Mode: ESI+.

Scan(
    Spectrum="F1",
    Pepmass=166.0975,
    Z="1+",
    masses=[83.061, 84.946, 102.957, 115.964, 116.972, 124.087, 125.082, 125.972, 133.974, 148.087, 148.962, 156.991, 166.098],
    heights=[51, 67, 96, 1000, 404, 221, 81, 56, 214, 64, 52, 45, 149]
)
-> Composition C8H12N3O+; not identified further. This scan alone may not settle the call. Much of the strong signal is not assigned to this ion. RT = 632 s

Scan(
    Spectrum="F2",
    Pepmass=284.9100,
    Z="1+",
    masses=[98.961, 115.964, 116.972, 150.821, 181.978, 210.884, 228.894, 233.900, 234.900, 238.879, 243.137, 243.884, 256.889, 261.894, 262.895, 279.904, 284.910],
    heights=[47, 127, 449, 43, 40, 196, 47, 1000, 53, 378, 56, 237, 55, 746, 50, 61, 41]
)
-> Likely inorganic or metal-containing ion. Estimated probability 0.80. RT = 649 s

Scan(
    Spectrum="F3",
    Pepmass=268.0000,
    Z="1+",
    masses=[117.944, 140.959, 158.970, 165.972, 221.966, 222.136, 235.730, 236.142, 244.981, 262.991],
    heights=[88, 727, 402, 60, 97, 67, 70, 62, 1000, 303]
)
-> Likely inorganic or metal-containing ion. Estimated probability 0.80. RT = 630 s

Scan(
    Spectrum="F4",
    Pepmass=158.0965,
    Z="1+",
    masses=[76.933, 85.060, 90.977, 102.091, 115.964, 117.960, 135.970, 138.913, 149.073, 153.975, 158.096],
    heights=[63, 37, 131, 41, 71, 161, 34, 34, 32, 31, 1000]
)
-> Likely inorganic or metal-containing ion. Estimated probability 0.80. RT = 646 s

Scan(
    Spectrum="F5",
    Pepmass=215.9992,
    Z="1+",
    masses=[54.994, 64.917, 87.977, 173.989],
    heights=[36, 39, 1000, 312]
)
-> Likely inorganic or metal-containing ion. Estimated probability 0.65. RT = 641 s

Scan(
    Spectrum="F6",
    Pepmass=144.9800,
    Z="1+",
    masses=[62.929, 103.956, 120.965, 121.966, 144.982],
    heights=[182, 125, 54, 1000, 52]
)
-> Likely inorganic or metal-containing ion. Estimated probability 0.80. RT = 618 s

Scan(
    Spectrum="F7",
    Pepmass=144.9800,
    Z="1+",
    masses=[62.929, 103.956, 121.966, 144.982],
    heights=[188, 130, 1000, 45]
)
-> Likely inorganic or metal-containing ion. This scan alone may not settle the call. Estimated probability 0.78. RT = 648 s

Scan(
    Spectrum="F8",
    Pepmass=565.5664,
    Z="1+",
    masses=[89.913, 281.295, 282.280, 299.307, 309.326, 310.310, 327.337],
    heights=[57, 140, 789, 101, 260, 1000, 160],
    label=["", "C18H37N2+", "C18H36NO+", "", "C20H41N2+", "C20H40NO+", "C20H43N2O+"]
)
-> [M+H]+ of C36H72N2O2; probably N-[2-(hexadecanoylamino)ethyl]octadecanamide, CCCCCCCCCCCCCCCCCC(=O)NCCNC(=O)CCCCCCCCCCCCCCC or a near isomer. Estimated probability 0.73. RT = 618 s.
Candidates for C36H72N2O2 [M+H]+, with the chance of each: 73% N-[2-(hexadecanoylamino)ethyl]octadecanamide, CCCCCCCCCCCCCCCCCC(=O)NCCNC(=O)CCCCCCCCCCCCCCC | 27% not listed

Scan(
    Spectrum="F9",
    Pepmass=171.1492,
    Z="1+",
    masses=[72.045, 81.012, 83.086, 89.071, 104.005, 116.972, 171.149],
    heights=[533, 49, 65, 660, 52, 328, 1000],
    label=["C3H6NO+ loss of C6H13N", "", "C6H11+ loss of C3H8N2O", "C3H9N2O+ loss of C6H10", "", "", "precursor"]
)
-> [M+H]+ of C9H18N2O; best candidate, uncertain: 3-Cyclohexyl-1,1-dimethylurea, CN(C)C(=O)NC1CCCCC1. Estimated probability 0.57. RT = 639 s.
Candidates for C9H18N2O [M+H]+, with the chance of each: 57% 3-Cyclohexyl-1,1-dimethylurea, CN(C)C(=O)NC1CCCCC1 | 43% not listed

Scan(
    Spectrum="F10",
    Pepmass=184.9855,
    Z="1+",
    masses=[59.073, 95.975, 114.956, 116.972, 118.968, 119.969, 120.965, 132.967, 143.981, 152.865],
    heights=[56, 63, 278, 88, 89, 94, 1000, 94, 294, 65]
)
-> Likely inorganic or metal-containing ion. Estimated probability 0.80. RT = 645 s

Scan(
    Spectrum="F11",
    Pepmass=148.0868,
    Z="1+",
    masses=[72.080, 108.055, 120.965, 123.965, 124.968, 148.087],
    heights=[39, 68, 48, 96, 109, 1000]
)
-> Best ion formula, uncertain: C8H10N3+. This scan alone may not settle the call. RT = 647 s

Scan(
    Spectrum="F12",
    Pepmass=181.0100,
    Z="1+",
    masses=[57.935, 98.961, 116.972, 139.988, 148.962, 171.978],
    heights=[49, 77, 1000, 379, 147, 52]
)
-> Likely inorganic or metal-containing ion. Estimated probability 0.80. RT = 621 s

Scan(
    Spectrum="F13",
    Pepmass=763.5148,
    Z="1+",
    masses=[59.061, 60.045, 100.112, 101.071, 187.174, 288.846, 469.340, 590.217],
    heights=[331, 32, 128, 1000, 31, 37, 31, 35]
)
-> By mass alone: 101.071 C4H9N2O+, 100.112 C6H14N+, 59.061 C2H7N2+. RT = 633 s

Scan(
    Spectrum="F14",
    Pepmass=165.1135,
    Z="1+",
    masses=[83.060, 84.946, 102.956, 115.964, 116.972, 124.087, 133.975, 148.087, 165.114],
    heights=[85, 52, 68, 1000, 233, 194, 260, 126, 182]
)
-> Best ion formula, uncertain: C8H13N4+. This scan alone may not settle the call. Much of the strong signal is not assigned to this ion. RT = 628 s

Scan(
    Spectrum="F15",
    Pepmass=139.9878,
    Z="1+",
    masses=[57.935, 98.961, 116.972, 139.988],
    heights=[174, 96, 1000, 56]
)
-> Likely inorganic or metal-containing ion. Estimated probability 0.80. RT = 624 s

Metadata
Species: Mus musculus
Acquired on: Q Exactive
Preparation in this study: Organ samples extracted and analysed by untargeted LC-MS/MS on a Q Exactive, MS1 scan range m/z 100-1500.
Material: spleen
Sex: female
Data set: ABX 3D Mouse Plates 22-28
